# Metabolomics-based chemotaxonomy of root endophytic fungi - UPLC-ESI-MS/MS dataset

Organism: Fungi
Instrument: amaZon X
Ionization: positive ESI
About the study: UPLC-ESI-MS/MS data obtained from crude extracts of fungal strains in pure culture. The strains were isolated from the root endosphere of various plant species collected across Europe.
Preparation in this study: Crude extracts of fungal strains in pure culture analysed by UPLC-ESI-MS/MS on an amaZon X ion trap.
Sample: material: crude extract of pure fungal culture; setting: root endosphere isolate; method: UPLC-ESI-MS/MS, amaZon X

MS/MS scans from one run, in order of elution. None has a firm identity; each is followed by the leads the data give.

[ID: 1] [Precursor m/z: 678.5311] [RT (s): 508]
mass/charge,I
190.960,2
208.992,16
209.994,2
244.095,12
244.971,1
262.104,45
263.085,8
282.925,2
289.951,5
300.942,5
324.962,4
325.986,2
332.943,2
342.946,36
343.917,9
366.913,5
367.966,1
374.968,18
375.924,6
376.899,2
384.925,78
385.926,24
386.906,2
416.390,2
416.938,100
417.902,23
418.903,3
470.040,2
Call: Reads as inorganic or metal-containing ion. (p = 0.65)

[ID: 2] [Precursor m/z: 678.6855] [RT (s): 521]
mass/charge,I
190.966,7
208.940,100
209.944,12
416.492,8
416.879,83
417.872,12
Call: Reads as inorganic or metal-containing ion. (p = 0.65)

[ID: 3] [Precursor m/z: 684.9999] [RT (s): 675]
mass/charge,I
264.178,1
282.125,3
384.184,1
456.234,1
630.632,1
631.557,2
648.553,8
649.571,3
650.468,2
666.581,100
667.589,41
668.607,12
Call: Reads as inorganic or metal-containing ion. (p = 0.65)

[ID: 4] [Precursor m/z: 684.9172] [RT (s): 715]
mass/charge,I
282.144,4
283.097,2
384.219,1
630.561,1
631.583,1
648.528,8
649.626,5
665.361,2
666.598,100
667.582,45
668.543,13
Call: Reads as inorganic or metal-containing ion. (p = 0.65)

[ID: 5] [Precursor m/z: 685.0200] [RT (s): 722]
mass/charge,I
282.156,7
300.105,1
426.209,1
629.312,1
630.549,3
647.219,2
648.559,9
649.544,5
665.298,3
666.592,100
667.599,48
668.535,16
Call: Reads as inorganic or metal-containing ion. (p = 0.65)
